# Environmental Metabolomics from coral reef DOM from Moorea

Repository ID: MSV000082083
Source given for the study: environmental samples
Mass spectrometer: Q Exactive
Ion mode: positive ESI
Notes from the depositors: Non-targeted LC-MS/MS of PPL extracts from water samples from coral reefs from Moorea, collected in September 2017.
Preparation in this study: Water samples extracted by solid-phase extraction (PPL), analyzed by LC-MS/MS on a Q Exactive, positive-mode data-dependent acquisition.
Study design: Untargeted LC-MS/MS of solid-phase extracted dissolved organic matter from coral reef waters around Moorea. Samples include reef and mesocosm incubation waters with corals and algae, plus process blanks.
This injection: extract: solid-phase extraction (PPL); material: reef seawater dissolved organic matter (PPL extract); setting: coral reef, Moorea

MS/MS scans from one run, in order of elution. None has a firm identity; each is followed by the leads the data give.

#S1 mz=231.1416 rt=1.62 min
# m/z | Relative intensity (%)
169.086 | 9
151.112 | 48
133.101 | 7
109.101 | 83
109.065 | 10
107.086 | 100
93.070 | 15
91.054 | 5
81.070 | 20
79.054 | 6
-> Tentative formulas, best first: C12H23O2S+ (83% of fragment height). Under C12H23O2S+: main product ions: 151.112 C10H15O+, 109.101 C8H13+, 109.065 C7H9O+, 107.086 C8H11+, 93.070 C7H9+, 81.070 C6H9+. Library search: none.

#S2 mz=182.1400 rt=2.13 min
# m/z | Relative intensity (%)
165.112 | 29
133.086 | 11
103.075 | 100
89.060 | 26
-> Precursor loses NH3 to 165.112. Fragments with one fitting formula: 165.112 C7H17O4+. Formula: undetermined. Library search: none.

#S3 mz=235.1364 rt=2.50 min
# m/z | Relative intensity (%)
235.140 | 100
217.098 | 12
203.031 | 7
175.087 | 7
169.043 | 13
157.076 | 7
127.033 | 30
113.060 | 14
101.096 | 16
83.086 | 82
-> Fragments with one fitting formula: 101.096 C6H13O+, 83.086 C6H11+. Formula: undetermined. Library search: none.

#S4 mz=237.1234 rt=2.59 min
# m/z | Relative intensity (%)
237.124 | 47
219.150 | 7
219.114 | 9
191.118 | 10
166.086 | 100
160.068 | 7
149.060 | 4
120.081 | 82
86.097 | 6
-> Tentatively Ala-phe, CC(N)C(=O)NC(Cc1ccccc1)C(=O)O or a related isomer (C12H16N2O3, [M+H]+). Estimated probability 0.53.

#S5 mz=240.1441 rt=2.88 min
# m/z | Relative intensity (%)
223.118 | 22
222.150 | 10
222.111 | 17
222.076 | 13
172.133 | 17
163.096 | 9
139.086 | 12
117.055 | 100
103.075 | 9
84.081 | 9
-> Precursor loses NH3 to 223.118. Tentatively 2-[2-[2-(2-hydroxyethoxy)ethoxy]ethoxy]ethyl formate, O=COCCOCCOCCOCCO (C9H18O6, [M+NH4]+). Class: Carboxylic acids and derivatives. This scan alone may not settle the call. Estimated probability 0.57.
Candidates for C9H18O6 [M+NH4]+, with the chance of each: 2-[2-[2-(2-hydroxyethoxy)ethoxy]ethoxy]ethyl formate, O=COCCOCCOCCOCCO 0.57 | other 0.43

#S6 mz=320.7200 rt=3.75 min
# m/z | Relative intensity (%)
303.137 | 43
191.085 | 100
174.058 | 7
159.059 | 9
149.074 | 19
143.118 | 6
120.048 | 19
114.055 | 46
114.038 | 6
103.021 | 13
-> Fragments with one fitting formula: 114.055 C5H8NO2+. Formula: undetermined. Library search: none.

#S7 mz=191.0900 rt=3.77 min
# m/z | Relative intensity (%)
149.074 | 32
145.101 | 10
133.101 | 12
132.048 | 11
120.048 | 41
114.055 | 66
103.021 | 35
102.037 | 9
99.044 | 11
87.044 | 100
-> Fragments with one fitting formula: 145.101 C11H13+, 133.101 C10H13+, 114.055 C5H8NO2+, 99.044 C5H7O2+, 87.044 C4H7O2+. Formula: undetermined. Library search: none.

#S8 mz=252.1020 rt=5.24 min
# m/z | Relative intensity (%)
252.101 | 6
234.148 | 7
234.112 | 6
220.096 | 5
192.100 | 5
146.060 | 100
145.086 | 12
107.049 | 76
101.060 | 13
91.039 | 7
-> Likely formula C16H13NO2 ([M+H]+, ion C16H14NO2+). Estimated probability 0.74.
Candidates for C16H13NO2 [M+H]+, with the chance of each: 1-[(4-hydroxyphenyl)methyl]indole-3-carbaldehyde, O=Cc1cn(Cc2ccc(O)cc2)c2ccccc12 0.17 | other 0.83

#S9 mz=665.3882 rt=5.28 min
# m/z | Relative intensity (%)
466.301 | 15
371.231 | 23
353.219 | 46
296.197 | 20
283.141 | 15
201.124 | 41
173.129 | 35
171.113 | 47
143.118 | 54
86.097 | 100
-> Fragments with one fitting formula: 173.129 C8H17N2O2+, 171.113 C8H15N2O2+, 143.118 C7H15N2O+, 86.097 C5H12N+. Commonly read as 86.097 (leucine or isoleucine immonium), though other structures fit. Formula: undetermined. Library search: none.

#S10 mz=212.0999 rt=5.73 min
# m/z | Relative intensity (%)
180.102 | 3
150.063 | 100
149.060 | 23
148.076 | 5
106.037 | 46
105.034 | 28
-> Tentative composition C11H15O4+. What was isolated is the M+1 isotope of that ion.

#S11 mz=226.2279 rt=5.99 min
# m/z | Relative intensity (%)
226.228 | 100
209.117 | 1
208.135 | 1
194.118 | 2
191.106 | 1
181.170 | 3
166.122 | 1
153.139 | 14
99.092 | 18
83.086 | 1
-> Precursor loses C2H7N to 181.170. Fragments with one fitting formula: 153.139 C9H17N2+, 99.092 C5H11N2+. Tentative formulas, best first: C13H28N3+ (65% of fragment height). If right, neutral C13H27N3, [M+H]+. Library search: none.

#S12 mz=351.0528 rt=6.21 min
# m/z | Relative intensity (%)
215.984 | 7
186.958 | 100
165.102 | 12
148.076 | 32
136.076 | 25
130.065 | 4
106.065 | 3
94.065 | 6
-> Fragments with one fitting formula: 136.076 C8H10NO+, 94.065 C6H8N+. Commonly read as 136.076 (tyrosine immonium), though other structures fit. Formula: undetermined. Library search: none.

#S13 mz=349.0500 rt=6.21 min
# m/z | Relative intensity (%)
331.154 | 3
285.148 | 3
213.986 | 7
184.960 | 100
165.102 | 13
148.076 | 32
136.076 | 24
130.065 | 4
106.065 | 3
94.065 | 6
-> Fragments with one fitting formula: 136.076 C8H10NO+, 94.065 C6H8N+. Commonly read as 136.076 (tyrosine immonium), though other structures fit. Formula: undetermined. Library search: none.

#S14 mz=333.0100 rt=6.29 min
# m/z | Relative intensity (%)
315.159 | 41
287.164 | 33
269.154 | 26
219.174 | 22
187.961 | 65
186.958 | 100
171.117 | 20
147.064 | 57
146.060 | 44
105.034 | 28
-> Formula: undetermined. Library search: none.

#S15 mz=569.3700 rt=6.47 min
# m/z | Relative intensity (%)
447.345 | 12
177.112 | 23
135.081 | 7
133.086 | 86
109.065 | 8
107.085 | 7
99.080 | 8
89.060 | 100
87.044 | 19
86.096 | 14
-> Fragments with one fitting formula: 133.086 C6H13O3+, 99.080 C6H11O+, 89.060 C4H9O2+, 87.044 C4H7O2+, 86.096 C5H12N+. Commonly read as 133.086 (polyethylene glycol unit), 89.060 (polyethylene glycol unit), though other structures fit. Formula: undetermined. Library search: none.

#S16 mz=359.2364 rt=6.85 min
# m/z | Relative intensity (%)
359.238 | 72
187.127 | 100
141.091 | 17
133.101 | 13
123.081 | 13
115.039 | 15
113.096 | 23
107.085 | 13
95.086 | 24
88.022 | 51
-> Fragments with one fitting formula: 141.091 C8H13O2+, 115.039 C5H7O3+, 113.096 C7H13O+, 107.085 C8H11+, 95.086 C7H11+. Tentative formulas, best first: C18H35N2O3S+ (92% of fragment height). If right, neutral C18H34N2O3S, [M+H]+. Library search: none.

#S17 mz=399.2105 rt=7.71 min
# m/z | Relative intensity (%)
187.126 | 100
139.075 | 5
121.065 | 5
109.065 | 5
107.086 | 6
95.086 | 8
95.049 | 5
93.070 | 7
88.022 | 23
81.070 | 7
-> Assigned ions: 187.126 C9H19N2S+, 95.086 C7H11+, 88.022 C3H6NS+, 81.070 C6H9+. Tentative composition C23H31N2O2S+. Estimated probability 0.87.
Candidates, with the chance of each: Zanoterone, C#CC1(O)CCC2C3CCC4Cc5nn(S(C)(=O)=O)cc5CC4(C)C3CCC21C as [M+H-H2O]+ 0.25 | linarotene, CC(=NNc1ccc(S(C)(=O)=O)cc1)c1ccc2c(c1)C(C)(C)CCC2(C)C as [M+H]+ 0.04 | other 0.71

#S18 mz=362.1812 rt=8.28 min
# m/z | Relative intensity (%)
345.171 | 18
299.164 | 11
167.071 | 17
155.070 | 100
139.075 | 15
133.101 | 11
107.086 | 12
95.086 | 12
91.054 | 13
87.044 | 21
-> Likely formula C16H24O8 ([M+NH4]+, ion C16H28NO8+). This scan alone may not settle the call. Estimated probability 0.87.
Candidates for C16H24O8 [M+NH4]+, with the chance of each: CC1CC(=O)OC(C)CC(=O)OC(C)CC(=O)OC(C)CC(=O)O1 0.43 | other 0.57

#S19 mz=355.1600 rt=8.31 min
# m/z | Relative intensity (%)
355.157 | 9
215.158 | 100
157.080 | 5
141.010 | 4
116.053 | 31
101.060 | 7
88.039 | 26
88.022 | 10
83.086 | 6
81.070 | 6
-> Fragments with one fitting formula: 101.060 C5H9O2+, 88.039 C3H6NO2+, 83.086 C6H11+, 81.070 C6H9+. Formula: undetermined. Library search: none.

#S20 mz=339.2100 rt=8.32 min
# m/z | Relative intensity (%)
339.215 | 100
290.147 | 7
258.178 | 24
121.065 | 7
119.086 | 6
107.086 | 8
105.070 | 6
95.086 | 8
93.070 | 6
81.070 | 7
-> Fragments with one fitting formula: 121.065 C8H9O+, 107.086 C8H11+, 95.086 C7H11+, 93.070 C7H9+, 81.070 C6H9+. Formula: undetermined. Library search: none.

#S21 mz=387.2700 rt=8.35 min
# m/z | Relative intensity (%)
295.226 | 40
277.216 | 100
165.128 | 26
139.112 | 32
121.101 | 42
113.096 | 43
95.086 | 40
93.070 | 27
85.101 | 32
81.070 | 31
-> Fragments with one fitting formula: 139.112 C9H15O+, 121.101 C9H13+, 113.096 C7H13O+, 95.086 C7H11+, 85.101 C6H13+. Formula: undetermined. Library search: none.

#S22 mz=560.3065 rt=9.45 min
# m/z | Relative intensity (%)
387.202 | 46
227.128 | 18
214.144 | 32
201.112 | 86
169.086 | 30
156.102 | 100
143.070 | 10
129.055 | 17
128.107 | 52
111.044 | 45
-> Assigned ions: 387.202 C19H31O8+, 214.144 C11H20NO3+, 201.112 C10H17O4+, 156.102 C8H14NO2+, 128.107 C7H14NO+, 111.044 C6H7O2+. Tentative composition C27H46NO11+. Estimated probability 0.82.

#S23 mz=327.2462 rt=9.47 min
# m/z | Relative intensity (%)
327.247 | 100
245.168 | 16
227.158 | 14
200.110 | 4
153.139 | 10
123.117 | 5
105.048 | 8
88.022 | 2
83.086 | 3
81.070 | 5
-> Fragments with one fitting formula: 153.139 C9H17N2+, 123.117 C9H15+, 83.086 C6H11+, 81.070 C6H9+. Tentative formulas, best first: C18H35N2OS+ (97% of fragment height). If right, neutral C18H34N2OS, [M+H]+. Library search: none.

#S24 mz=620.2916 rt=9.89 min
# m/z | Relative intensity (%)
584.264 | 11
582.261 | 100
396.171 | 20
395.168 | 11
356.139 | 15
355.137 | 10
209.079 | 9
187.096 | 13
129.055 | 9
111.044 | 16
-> Fragments with one fitting formula: 129.055 C6H9O3+, 111.044 C6H7O2+. Formula: undetermined. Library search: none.

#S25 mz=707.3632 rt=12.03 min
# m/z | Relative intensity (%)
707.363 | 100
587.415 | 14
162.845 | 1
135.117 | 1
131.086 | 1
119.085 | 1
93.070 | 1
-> Fragments with one fitting formula: 135.117 C10H15+, 119.085 C9H11+, 93.070 C7H9+. Formula: undetermined. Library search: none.

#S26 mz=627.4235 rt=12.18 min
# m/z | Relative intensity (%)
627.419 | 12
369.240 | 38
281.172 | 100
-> Fragment formulas: 369.240 C22H34NaO3+, 281.172 C14H26NaO4+. Tentative composition C36H60NaO7+. Estimated probability 0.52.

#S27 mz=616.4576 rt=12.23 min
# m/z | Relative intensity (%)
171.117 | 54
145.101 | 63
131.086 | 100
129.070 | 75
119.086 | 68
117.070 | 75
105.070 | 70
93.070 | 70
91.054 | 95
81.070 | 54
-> Fragment formulas: 131.086 C10H11+, 91.054 C7H7+. Tentative composition C37H62NO6+. Estimated probability 0.61.

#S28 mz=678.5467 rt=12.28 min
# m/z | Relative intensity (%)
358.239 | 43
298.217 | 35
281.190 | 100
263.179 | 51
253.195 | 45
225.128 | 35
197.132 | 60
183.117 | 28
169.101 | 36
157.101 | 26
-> Fragments with one fitting formula: 169.101 C13H13+, 157.101 C12H13+. Tentative formulas, best first: C44H72NO4+ (100% of fragment height). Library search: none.

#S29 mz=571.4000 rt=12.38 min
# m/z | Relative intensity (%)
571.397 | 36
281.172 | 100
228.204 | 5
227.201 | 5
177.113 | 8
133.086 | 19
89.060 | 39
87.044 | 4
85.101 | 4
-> Fragments with one fitting formula: 133.086 C6H13O3+, 89.060 C4H9O2+. Commonly read as 133.086 (polyethylene glycol unit), 89.060 (polyethylene glycol unit), though other structures fit. Formula: undetermined. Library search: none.

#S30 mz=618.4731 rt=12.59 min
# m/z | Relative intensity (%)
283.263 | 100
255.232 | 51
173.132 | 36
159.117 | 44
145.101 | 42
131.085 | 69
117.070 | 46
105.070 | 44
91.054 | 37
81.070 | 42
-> Assigned ions: 283.263 C18H35O2+, 255.232 C16H31O2+, 131.085 C10H11+. Likely formula C37H60O6 ([M+NH4]+, ion C37H64NO6+). Estimated probability 0.84.

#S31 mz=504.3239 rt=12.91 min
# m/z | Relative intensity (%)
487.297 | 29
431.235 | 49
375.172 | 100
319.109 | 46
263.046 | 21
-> Precursor loses NH3 to 487.297. Tentatively CC(C)(C)c1cc2c(c(C(C)(C)C)c1)OP(=O)(O)Oc1c(cc(C(C)(C)C)cc1C(C)(C)C)C2 (C29H43O4P, [M+NH4]+). Estimated probability 0.63.
Candidates for C29H43O4P [M+NH4]+, with the chance of each: CC(C)(C)c1cc2c(c(C(C)(C)C)c1)OP(=O)(O)Oc1c(cc(C(C)(C)C)cc1C(C)(C)C)C2 0.63 | other 0.37
